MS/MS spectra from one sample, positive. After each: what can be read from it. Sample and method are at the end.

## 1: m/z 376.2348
376.235 <10000> C19H30N5O3+ (precursor)
124.112 <3757> C8H14N+
317.186 <2515> C18H25N2O3+
359.208 <1400> C19H27N4O3+
126.128 <1394> C8H16N+
169.134 <1011> C9H17N2O+
86.097 <1006> C5H12N+
261.123 <935> C14H17N2O3+
116.071 <930> C5H10NO2+
120.081 <829> C8H10N+
211.156 <701> C10H19N4O+
185.176 <570> C9H21N4+
233.165 <541> C14H21N2O+
112.087 <462> C5H10N3+
215.118 <394> C13H15N2O+
140.082 <389> C6H10N3O+
114.103 <331> C5H12N3+
288.134 <287> C15H18N3O3+
229.166 <282> C10H21N4O2+
220.134 <244> C13H18NO2+
170.118 <231> C9H16NO2+
174.129 <220> C12H16N+
263.139 <209> C14H19N2O3+
194.129 <203> C10H16N3O+
305.161 <199> C15H21N4O3+
98.060 <197> C5H8NO+
261.158 <194>
Interpretation: C19H30N5O3+; most likely C19H29N5O3 as [M+H]+. No structure assigned. Confidence 0.80. It comes off at 2.3 min.

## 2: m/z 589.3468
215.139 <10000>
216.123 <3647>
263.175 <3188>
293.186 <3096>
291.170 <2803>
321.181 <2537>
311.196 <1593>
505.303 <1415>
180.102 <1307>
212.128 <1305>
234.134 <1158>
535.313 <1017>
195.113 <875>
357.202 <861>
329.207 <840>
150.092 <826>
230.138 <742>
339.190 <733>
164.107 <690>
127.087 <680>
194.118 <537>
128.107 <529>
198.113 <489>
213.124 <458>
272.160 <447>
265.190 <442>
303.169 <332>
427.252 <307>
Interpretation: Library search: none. No confident formula. Neutral losses: 3 H2O to 535.313. Low-mass fragments fit 164.107 C10H14NO+, 150.092 C9H12NO+, 127.087 C6H11N2O+. It comes off at 2.3 min.

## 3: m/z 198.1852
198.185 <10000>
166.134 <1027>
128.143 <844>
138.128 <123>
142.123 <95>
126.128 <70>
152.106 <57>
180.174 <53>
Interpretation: C12H24NO+; most likely C12H23NO as [M+H]+. No structure assigned. It comes off at 2.3 min.

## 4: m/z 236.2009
236.201 <10000> C15H26NO+ (precursor)
178.159 <1951> C12H20N+
190.159 <424> C13H20N+
105.070 <303> C8H9+
190.123 <261>
122.096 <156> C8H12N+
165.055 <127>
123.044 <119>
134.096 <118> C9H12N+
120.081 <117> C8H10N+
218.154 <108>
136.112 <106> C9H14N+
136.075 <84> C8H10NO+
147.044 <69>
149.119 <63>
Interpretation: C15H26NO+; most likely C15H25NO as [M+H]+. No structure assigned. Confidence 0.79. It comes off at 2.5 min.

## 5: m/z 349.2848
349.285 <10000> C21H37N2O2+ (precursor)
236.128 <5293>
232.206 <2805> C16H26N+
190.123 <1302> C12H16NO+
140.143 <1186> C9H18N+
303.279 <962> C20H35N2+
178.159 <872> C12H20N+
220.206 <691> C15H26N+
218.191 <677> C15H24N+
161.133 <646> C12H17+
176.143 <558> C12H18N+
165.055 <508>
249.232 <493> C16H29N2+
84.081 <407> C5H10N+
86.097 <331> C5H12N+
136.076 <329> C8H10NO+
130.086 <314> C6H12NO2+
124.112 <261> C8H14N+
102.091 <215> C5H12NO+
190.159 <203>
250.144 <176>
123.044 <166>
Interpretation: Ion formula probably C21H37N2O2+. Confidence 0.54. It comes off at 2.5 min.

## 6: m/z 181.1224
181.122 <10000> C11H17O2+ (precursor)
123.080 <1379> C8H11O+
125.096 <822> C8H13O+
121.101 <592> C9H13+
111.968 <385>
125.116 <348>
124.112 <177>
129.979 <161>
93.070 <142> C7H9+
107.086 <101> C8H11+
79.054 <99> C6H7+
157.974 <93>
139.963 <88>
105.034 <86>
109.065 <82> C7H9O+
163.111 <71> C11H15O+
139.112 <70> C9H15O+
Interpretation: C11H17O2+; most likely C11H16O2 as [M+H]+. No structure assigned. Confidence 0.75. It comes off at 2.3 min.
Chance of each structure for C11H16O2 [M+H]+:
- 4-ethenyl-2,2,4-trimethylcyclohexane-1,3-dione, C=CC1(C)CCC(=O)C(C)(C)C1=O, p=0.05
- 4-[(Z)-hex-1-enyl]-2-methyl-2H-furan-5-one, CCCCC=CC1=CC(C)OC1=O, p=0.04
- 6-acetyl-3,5,5-trimethylcyclohex-2-en-1-one, CC(=O)C1C(=O)C=C(C)CC1(C)C, p=0.04
- not listed, p=0.87

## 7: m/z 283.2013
186.149 <10000> C10H20NO2+
140.143 <1705> C9H18N+
283.202 <1492> C15H27N2O3+ (precursor)
86.097 <427> C5H12N+
152.068 <305>
Interpretation: Ion formula probably C15H27N2O3+. Confidence 0.57. It comes off at 2.5 min.

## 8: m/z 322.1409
278.151 <10000> C17H21NNaO+
322.140 <7427> C18H21NNaO3+ (precursor)
129.104 <1555>
120.083 <1091>
222.149 <788>
158.094 <719> C9H13NNa+
166.086 <689> C9H12NO2+
209.090 <511>
157.097 <412>
Interpretation: Ion formula probably C18H21NNaO3+. Confidence 0.65. It comes off at 2.2 min.

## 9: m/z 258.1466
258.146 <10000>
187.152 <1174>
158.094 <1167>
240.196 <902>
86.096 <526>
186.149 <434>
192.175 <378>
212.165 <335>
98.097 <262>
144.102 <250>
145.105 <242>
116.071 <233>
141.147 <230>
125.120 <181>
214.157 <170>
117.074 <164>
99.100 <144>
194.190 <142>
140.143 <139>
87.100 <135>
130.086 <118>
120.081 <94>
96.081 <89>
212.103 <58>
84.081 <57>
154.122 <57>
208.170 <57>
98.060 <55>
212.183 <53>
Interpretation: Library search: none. No confident formula. Neutral losses: CO2 to 214.157. Low-mass fragments fit 140.143 C9H18N+, 120.081 C8H10N+, 116.071 C5H10NO2+, 98.097 C6H12N+, 96.081 C6H10N+, 86.096 C5H12N+. It comes off at 2.3 min.

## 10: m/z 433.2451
263.139 <10000> C14H19N2O3+
86.097 <5913> C5H12N+
433.242 <5479> C22H33N4O5+ (precursor)
183.149 <5449> C10H19N2O+
120.081 <5044> C8H10N+
286.176 <4492> C13H24N3O4+
245.129 <4443> C14H17N2O2+
217.134 <3923> C13H17N2O+
211.144 <2417> C11H19N2O2+
110.071 <1204> C5H8N3+
189.123 <1154> C8H17N2O3+
207.113 <911> C11H15N2O2+
223.156 <892> C11H19N4O+
215.139 <755> C10H19N2O3+
358.212 <457> C20H28N3O3+
233.149 <390>
173.129 <389>
85.101 <380>
155.118 <323>
178.134 <313>
171.114 <309>
251.149 <308>
Interpretation: C22H33N4O5+; most likely C22H32N4O5 as [M+H]+. No structure assigned. Likely class: Polypeptides. Confidence 0.86. It comes off at 2.4 min.
Chance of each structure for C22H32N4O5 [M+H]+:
- CC(C)CC(NC(=O)C1CCCN1C(=O)C(N)Cc1ccccc1)C(=O)NCC(=O)O (in silico), p=0.08
- CCC(C)C(NC(=O)C1CCCN1C(=O)C(N)Cc1ccccc1)C(=O)NCC(=O)O (in silico), p=0.03
- not listed, p=0.89

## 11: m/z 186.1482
126.128 <10000> C8H16N+
140.143 <8755> C9H18N+
186.148 <3840> C10H20NO2+ (precursor)
86.097 <2257> C5H12N+
130.086 <1422> C6H12NO2+
84.081 <1317> C5H10N+
168.150 <1041>
112.087 <553>
88.039 <508> C3H6NO2+
140.107 <404> C8H14NO+
Interpretation: C10H20NO2+; most likely C10H19NO2 as [M+H]+. No structure assigned. Confidence 0.86. It comes off at 2.3 min.

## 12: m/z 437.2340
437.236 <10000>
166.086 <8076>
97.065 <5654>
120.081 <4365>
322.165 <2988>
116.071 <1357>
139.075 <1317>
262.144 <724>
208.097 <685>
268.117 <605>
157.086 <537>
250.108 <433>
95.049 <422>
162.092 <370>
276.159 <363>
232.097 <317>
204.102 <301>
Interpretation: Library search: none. No confident formula. Low-mass fragments fit 120.081 C8H10N+, 116.071 C5H10NO2+. It comes off at 2.2 min.

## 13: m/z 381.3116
196.170 <10000> C12H22NO+
381.311 <4102> C22H41N2O3+ (precursor)
250.216 <2148> C16H28NO+
194.154 <1997> C12H20NO+
178.159 <1086> C12H20N+
165.115 <726>
125.096 <658> C8H13O+
138.128 <447> C9H16N+
124.112 <367>
150.128 <357>
Interpretation: C22H41N2O3+; most likely C22H40N2O3 as [M+H]+. No structure assigned. Confidence 0.81. It comes off at 2.4 min.
Chance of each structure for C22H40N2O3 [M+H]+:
- 12-(heptanoylamino)-N-(2-oxopropyl)dodec-7-enamide, CCCCCCC(=O)NCCCCC=CCCCCCC(=O)NCC(C)=O, p=0.05
- CC(C)OCC12CCCN1C(COCC1CCN(C(=O)C(C)C)CC1)CC2, p=0.03
- 6-pyrrolidin-1-ylhexanoyl 8-pyrrolidin-1-yloctanoate, O=C(CCCCCCCN1CCCC1)OC(=O)CCCCCN1CCCC1, p=0.03
- not listed, p=0.89

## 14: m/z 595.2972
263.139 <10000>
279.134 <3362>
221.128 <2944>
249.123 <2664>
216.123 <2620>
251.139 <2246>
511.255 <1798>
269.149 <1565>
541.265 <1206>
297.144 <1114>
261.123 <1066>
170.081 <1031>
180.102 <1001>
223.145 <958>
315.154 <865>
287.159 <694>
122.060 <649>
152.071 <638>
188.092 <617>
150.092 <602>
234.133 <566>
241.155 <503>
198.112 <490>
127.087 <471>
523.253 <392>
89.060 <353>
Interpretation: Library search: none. Candidate ion formulas, none certain: C28H43N4O10+ (score 0.21, explains 100%). Neutral losses: 3 H2O to 541.265. Low-mass fragments fit 152.071 C8H10NO2+, 150.092 C9H12NO+. It comes off at 2.3 min.

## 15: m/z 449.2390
229.155 <10000> C11H21N2O3+
350.205 <8695>
279.134 <5355> C14H19N2O4+
287.196 <4934> C14H27N2O4+
253.152 <2888>
140.143 <2523> C9H18N+
86.097 <2228> C5H12N+
136.076 <1481> C8H10NO+
138.053 <1388>
193.097 <1260> C10H13N2O2+
174.112 <1092> C8H16NO3+
230.139 <950> C11H20NO4+
263.139 <756> C14H19N2O3+
128.107 <702> C7H14NO+
143.118 <667> C7H15N2O+
248.149 <657> C11H22NO5+
350.169 <495>
348.155 <452> C17H22N3O5+
237.121 <432>
183.150 <354>
Interpretation: C22H33N4O6+; most likely C22H32N4O6 as [M+H]+. No structure assigned. Confidence 0.76. It comes off at 2.3 min.

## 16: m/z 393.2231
128.107 <10000> C7H14NO+
273.181 <5640> C13H25N2O4+
86.097 <3044> C5H12N+
309.180 <2235> C16H25N2O4+
231.170 <1796> C11H23N2O3+
357.203 <643> C17H29N2O6+
230.139 <627> C11H20NO4+
227.176 <595> C12H23N2O2+
164.107 <557> C10H14NO+
160.097 <405> C7H14NO3+
118.086 <321>
Interpretation: C17H33N2O8+; most likely C17H32N2O8 as [M+H]+. No structure assigned. Likely class: Carboxylic acids and derivatives. Confidence 0.86. It comes off at 2.2 min.

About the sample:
Organism: Amycolatopsis
Mass spectrometer: Q-Exactive
Study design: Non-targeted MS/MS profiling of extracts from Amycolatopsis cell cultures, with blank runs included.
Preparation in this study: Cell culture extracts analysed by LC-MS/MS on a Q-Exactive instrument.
Method: Q-Exactive LC-MS/MS
Material: cell culture extract
Data set: Amycolatopsis Extracts
